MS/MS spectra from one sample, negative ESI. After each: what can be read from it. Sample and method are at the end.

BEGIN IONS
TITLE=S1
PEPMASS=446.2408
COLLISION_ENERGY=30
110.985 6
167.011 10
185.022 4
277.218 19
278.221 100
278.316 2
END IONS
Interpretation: Composition C22H38O7P-; not identified further. What was isolated is the M+1 isotope of that ion. Elutes at 436 s.

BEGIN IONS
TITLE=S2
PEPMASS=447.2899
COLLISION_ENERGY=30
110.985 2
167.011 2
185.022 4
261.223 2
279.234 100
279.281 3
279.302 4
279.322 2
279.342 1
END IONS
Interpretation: Candidate ion formulas, none certain: C23H44O6P- (71% of fragment height). The first would be C23H45O6P as [M-H]-. Under C23H44O6P-: peaks explained: 279.234 C18H31O2-, 185.022 C4H10O6P-. The spectrum may be mixed. Elutes at 438 s.

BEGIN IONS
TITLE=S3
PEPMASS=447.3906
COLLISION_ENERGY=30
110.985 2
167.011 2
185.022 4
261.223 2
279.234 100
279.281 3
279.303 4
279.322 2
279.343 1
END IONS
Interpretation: Reads as multiply charged ion. This ion alone may not settle the call. (p = 0.90) The spectrum may be mixed. Elutes at 439 s.

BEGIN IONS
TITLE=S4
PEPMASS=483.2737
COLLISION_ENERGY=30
152.996 13 C3H6O5P-
227.033 2
245.042 1
255.233 100 C16H31O2-
483.273 2 C22H44O9P- (precursor)
END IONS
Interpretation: Tentatively the lipid LPG 16:0 (C22H45O9P, [M-H]-). (p = 0.65). Elutes at 440 s.

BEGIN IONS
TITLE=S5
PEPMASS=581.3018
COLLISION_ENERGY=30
125.024 1 C6H5O3-
148.991 1 C4H5O4S-
152.986 1 C3H5O5S-
164.986 3 C4H5O5S-
206.995 1
225.008 11 C6H9O7S-
243.018 1 C6H11O8S-
281.250 1
299.045 3 C9H15O9S-
581.302 100 C27H49O11S- (precursor)
END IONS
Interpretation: Tentatively the lipid SQMG 18:1 (C27H50O11S, [M-H]-). (p = 0.59). Elutes at 440 s.

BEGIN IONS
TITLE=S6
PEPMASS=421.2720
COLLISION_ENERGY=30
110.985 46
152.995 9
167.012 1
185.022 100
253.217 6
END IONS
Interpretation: Candidate ion formulas, none certain: C21H42O6P- (100% of fragment height). The first would be C21H43O6P as [M-H]-. Under C21H42O6P-: fragments: 253.217 C16H29O2-, 185.022 C4H10O6P-, 152.995 C3H6O5P-, 110.985 CH4O4P-. The spectrum may be mixed. Elutes at 442 s.

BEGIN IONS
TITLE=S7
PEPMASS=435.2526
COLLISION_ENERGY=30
152.996 100 C3H6O5P-
171.007 4 C3H8O6P-
267.232 3
281.249 6 C18H33O2-
END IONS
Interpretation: Likely formula C21H41O7P ([M-H]-, ion C21H40O7P-). Class: Glycerophospholipids. (p = 0.99). Elutes at 443 s.

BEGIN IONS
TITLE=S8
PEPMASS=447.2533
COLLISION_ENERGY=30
110.985 2
167.011 2
185.022 3
261.223 2
279.234 100 C18H31O2-
279.281 2
279.303 4
279.322 1
279.342 1
END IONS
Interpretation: [M-H]- of C22H41O7P; a weak lead is CCCCCC=CCC=CCCCCCCCC(=O)OCC(O)COP(=O)(O)OC or something close to it. (p = 0.56). Elutes at 445 s.
Ranked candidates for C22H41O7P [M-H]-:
CCCCCC=CCC=CCCCCCCCC(=O)OCC(O)COP(=O)(O)OC: 0.56
CCCCCC=CCC=CCCCCCCCC(=O)OC(CO)COP(=O)(O)OC (in silico): 0.06
something else: 0.38

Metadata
Source: Ipomoea batatas
Instrument: Shimadzu LCMS-9030
Method: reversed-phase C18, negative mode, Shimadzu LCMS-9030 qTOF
Extract: 80% methanol
Strain: Atacama
Material: leaves
Sample metadata: chromatography: Reversed phase; Shim pack Velox C18 (100 x 2.1 mm, 2.7 um)
Project: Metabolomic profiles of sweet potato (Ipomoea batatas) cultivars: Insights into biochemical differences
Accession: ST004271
